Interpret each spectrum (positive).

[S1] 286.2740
286.2742,999 "precursor";256.2631,429 "C16H34NO+ (loss of CH2O)";268.2635,388 "C17H34NO+ (loss of H2O)";240.2684,156 "C16H34N+ (loss of CH2O2)";60.0452,130 "C2H6NO+";57.0706,108 "C4H9+";69.0708,75 "C5H9+";95.0861,67 "C7H11+ (loss of C10H25NO2)";71.0864,60 "C5H11+";81.0705,47 "C6H9+";63.0836,45
-> C17H36NO2+; most likely C17H35NO2 as [M+H]+. No structure assigned. Confidence 0.73. Retention time: 349 s.
Candidates for C17H35NO2 [M+H]+, with the chance of each: 3-dehydro-15-methylhexadecasphinganine, CC(C)CCCCCCCCCCCC(=O)C(N)CO, p=0.14; 2-amino-1-hydroxyheptadecan-3-one, CCCCCCCCCCCCCCC(=O)C(N)CO, p=0.04; something else, p=0.82

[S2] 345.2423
345.2418,999 "precursor";327.2309,353;159.1167,285 "C12H15+ (loss of C10H18O3)";253.1948,276 "C19H25+ (loss of C3H8O3)";217.0863,261 "C13H13O3+ (loss of C9H20)";147.1169,161 "C11H15+ (loss of C11H18O3)";271.2044,156;95.0863,152 "C7H11+";121.1012,149 "C9H13+";105.0702,137 "C8H9+";133.1013,135 "C10H13+";135.1165,121 "C10H15+";107.0856,107 "C8H11+";173.1323,100 "C13H17+ (loss of C9H16O3)";145.1009,98 "C11H13+";309.2192,98;81.0703,97 "C6H9+";161.1320,87 "C12H17+ (loss of C10H16O3)";281.2254,80;299.2363,77 "C21H31O+ (loss of CH2O2)";131.0854,72 "C10H11+";285.1854,67 "C19H25O2+ (loss of C3H8O)"
-> Ion formula C22H33O3+; adduct and structure open. Confidence 1.00. Retention time: 274 s.

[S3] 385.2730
175.1116,999 "C12H15O+";189.1265,874;151.0749,695 "C9H11O2+";201.1275,462 "C14H17O+ (loss of C11H20O2)";191.1066,425 "C12H15O2+ (loss of C13H22O)";161.0963,373 "C11H13O+";135.0807,312 "C9H11O+";187.1125,296 "C13H15O+ (loss of C12H22O2)";343.2222,191;177.0907,166 "C11H13O2+";109.1018,147 "C8H13+";107.0862,142 "C8H11+";165.1279,140 "C11H17O+";205.1227,134 "C13H17O2+ (loss of C12H20O)";199.1076,128;69.0705,128 "C5H9+";81.0707,127 "C6H9+";83.0338,111;83.0862,108 "C6H11+";119.0855,104 "C9H11+";51.9291,88
-> Ion formula probably C25H37O3+. Confidence 0.53. Retention time: 428 s.

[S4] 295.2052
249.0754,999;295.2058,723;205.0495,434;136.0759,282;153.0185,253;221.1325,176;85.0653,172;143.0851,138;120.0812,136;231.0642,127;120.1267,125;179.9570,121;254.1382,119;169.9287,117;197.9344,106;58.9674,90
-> Fragments with one fitting formula: 85.0653 C5H9O+. Retention time: 190 s.

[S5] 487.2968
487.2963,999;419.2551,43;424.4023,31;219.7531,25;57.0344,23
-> Ion formula probably C26H44N2NaO3S+. This ion alone may not settle the call. Retention time: 413 s.

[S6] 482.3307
75.0269,999 "C3H7S+";428.2983,681 "C27H42NOS+ (loss of 3 H2O)";337.2531,334 "C24H33O+ (loss of C3H15NO3S)";92.0534,294 "C3H10NS+";174.0947,145 "C8H16NOS+";446.3083,137 "C27H44NO2S+ (loss of 2 H2O)";319.2424,123 "C24H31+ (loss of C3H17NO4S)";429.3022,119;209.1320,113 "C16H17+";147.1165,105 "C11H15+";107.0859,84 "C8H11+";227.1412,84;227.1794,79 "C17H23+";159.1170,74 "C12H15+";90.9771,72;91.8966,69;213.1636,69 "C16H21+";199.1487,68 "C15H19+";91.9012,63;171.1155,63;157.1008,52 "C12H13+";243.1730,51
-> Tentatively CSCCNC(=O)CCC(C)C1CCC2C3C(O)CC4CC(O)CCC4(C)C3CC(O)C12C (C27H47NO4S, [M+H]+). Class: Steroids and steroid derivatives. Confidence 0.51. Retention time: 309 s.
Candidates for C27H47NO4S [M+H]+, with the chance of each: CSCCNC(=O)CCC(C)C1CCC2C3C(O)CC4CC(O)CCC4(C)C3CC(O)C12C, p=0.51; CSCCNC(=O)CCC(C)C1CCC2C3C(O)C(O)C4CC(O)CCC4(C)C3CCC12C, p=0.23; something else, p=0.26

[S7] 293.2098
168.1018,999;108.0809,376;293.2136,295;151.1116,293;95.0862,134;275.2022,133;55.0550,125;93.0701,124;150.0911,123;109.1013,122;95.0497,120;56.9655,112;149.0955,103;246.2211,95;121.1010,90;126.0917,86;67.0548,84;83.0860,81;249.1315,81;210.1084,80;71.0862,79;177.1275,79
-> Ion formula probably C18H29O3+. This scan alone may not settle the call. Retention time: 244 s.

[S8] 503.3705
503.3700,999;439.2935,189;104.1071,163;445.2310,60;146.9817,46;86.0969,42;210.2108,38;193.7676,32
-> Fragments with one fitting formula: 104.1071 C5H14NO+, 86.0969 C5H12N+. Possible markers: 104.1071 (choline), 86.0969 (leucine or isoleucine immonium). Retention time: 357 s.

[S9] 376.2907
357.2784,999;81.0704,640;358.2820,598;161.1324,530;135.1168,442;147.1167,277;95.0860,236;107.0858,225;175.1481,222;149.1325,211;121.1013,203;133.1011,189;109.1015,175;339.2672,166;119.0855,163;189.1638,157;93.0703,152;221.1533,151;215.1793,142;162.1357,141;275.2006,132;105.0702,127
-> Neutral losses: H2O to 358.2820. Fragments with one fitting formula: 161.1324 C12H17+, 149.1325 C11H17+, 147.1167 C11H15+, 135.1168 C10H15+, 133.1011 C10H13+, 121.1013 C9H13+, 119.0855 C9H11+, 109.1015 C8H13+, 107.0858 C8H11+, 105.0702 C8H9+, 95.0860 C7H11+, 93.0703 C7H9+, 81.0704 C6H9+. Retention time: 308 s.

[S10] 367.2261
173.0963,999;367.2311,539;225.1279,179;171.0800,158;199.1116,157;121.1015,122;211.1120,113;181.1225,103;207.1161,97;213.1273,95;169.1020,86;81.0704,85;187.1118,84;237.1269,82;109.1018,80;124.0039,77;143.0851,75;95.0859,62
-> Ranked ion formulas (unconfirmed): C24H31O3+ (74% of fragment height). Under C24H31O3+: fragments: 237.1269 C17H17O+, 225.1279 C16H17O+, 213.1273 C15H17O+, 211.1120 C15H15O+, 207.1161 C16H15+, 199.1116 C14H15O+, 187.1118 C13H15O+, 181.1225 C11H17O2+, 173.0963 C12H13O+, 171.0800 C12H11O+, 169.1020 C13H13+, 143.0851 C11H11+, 121.1015 C9H13+, 109.1018 C8H13+, 95.0859 C7H11+, 81.0704 C6H9+. Retention time: 355 s.

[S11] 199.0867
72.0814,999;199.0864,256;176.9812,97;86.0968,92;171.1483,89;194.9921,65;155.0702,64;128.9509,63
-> Ion formula C12H11N2O+; adduct and structure open. This scan alone may not settle the call. Retention time: 150 s.

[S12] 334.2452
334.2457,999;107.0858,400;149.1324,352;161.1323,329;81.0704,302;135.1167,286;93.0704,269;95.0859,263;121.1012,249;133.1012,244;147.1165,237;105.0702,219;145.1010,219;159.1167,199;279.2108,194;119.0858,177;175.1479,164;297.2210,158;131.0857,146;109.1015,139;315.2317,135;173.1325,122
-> C21H33O3+; most likely C21H32O3 as [M+H]+. No structure assigned. The selected precursor is its M+1 isotope peak. Confidence 0.78. Retention time: 256 s.

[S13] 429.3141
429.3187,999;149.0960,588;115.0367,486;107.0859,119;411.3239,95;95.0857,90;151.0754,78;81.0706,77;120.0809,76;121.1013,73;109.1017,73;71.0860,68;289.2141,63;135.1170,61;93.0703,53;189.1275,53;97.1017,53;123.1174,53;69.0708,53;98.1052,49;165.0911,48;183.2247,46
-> Fragments with one fitting formula: 165.0911 C10H13O2+, 151.0754 C9H11O2+, 149.0960 C10H13O+, 135.1170 C10H15+, 123.1174 C9H15+, 121.1013 C9H13+, 120.0809 C8H10N+, 109.1017 C8H13+, 107.0859 C8H11+, 97.1017 C7H13+, 95.0857 C7H11+, 93.0703 C7H9+, 71.0860 C5H11+. Retention time: 409 s.

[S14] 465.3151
136.0790,999 "C5H14NOS+";120.0809,918 "C8H10N+";118.0688,295 "C5H12NS+";447.3032,158 "C26H43N2O2S+ (loss of H2O)";70.0657,140 "C4H8N+";119.0527,119 "C5H11OS+";71.0498,103 "C4H7O+";101.0423,82 "C5H9S+";90.0377,60 "C3H8NS+";278.8956,38;282.1341,36;465.3147,36 "precursor";188.8114,36;107.1474,31
-> C26H45N2O3S+; most likely C26H44N2O3S as [M+H]+. No structure assigned. Class: Carboxylic acids and derivatives. Confidence 0.81. Retention time: 412 s.
Candidates for C26H44N2O3S [M+H]+, with the chance of each: CCCCCCCCCCCC(=O)NC(Cc1ccccc1)C(=O)NC(CO)CCSC (in silico), p=0.17; something else, p=0.83

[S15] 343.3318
282.2789,999 "C18H36NO+ (loss of C2H7NO)";343.3327,209 "precursor";283.2835,102;326.3050,91 "C20H40NO2+ (loss of NH3)";208.0107,39;97.8835,35;84.9426,32
-> C20H43N2O2+; most likely C20H42N2O2 as [M+H]+. No structure assigned. Confidence 0.98. Retention time: 367 s.
Candidates for C20H42N2O2 [M+H]+, with the chance of each: N-[2-(2-hydroxyethylamino)ethyl]hexadecanamide, CCCCCCCCCCCCCCCC(=O)NCCNCCO, p=0.30; CCCCCCCCCCCCCCCC(=O)N(CCN)CCO (in silico), p=0.09; something else, p=0.61

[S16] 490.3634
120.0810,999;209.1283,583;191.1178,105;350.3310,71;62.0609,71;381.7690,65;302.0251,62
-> Ranked ion formulas (unconfirmed): C28H48N3O4+ (67% of fragment height). If right, neutral C28H47N3O4, [M+H]+. Under C28H48N3O4+: peaks explained: 209.1283 C11H17N2O2+, 191.1178 C11H15N2O+, 120.0810 C8H10N+, 62.0609 C2H8NO+. Retention time: 412 s.

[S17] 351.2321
335.2360,999;157.1015,536 "C12H13+ (loss of C12H18O2)";159.1169,529 "C12H15+ (loss of C12H16O2)";211.1483,489 "C16H19+ (loss of C8H12O2)";243.1759,344;183.1179,343 "C14H15+ (loss of C10H16O2)";225.1648,339 "C17H21+ (loss of C7H10O2)";119.0862,305 "C9H11+";317.2275,279;197.1329,271 "C15H17+ (loss of C9H14O2)";123.0811,256 "C8H11O+";173.1334,251 "C13H17+ (loss of C11H14O2)";235.1496,244;105.0706,238 "C8H9+";95.0862,228 "C7H11+";81.0707,213 "C6H9+";229.1596,211 "C16H21O+ (loss of C8H10O)";185.1329,203 "C14H17+ (loss of C10H14O2)";131.0853,198 "C10H11+";171.1175,191 "C13H15+ (loss of C11H16O2)";145.1013,190 "C11H13+";143.0862,180 "C11H11+"
-> Ion formula probably C24H31O2+. May be an in-source fragment. Confidence 0.84. Retention time: 279 s.

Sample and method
Sample origin: Rattus norvegicus
Instrument: Q Exactive
Sample: strain: Sprague Dawley; extract: methanol-water methanol-water (1:1); method: C18 reverse phase, positive mode, Q Exactive; latitude and longitude as deposited: 42.06 N, 87.67 W; treatment: prebiotic diet (GOS and polydextrose); time: time point 3; material: feces; sleep: ad libitum
Dataset: ONR Primary - Stool and Plasma
Tags: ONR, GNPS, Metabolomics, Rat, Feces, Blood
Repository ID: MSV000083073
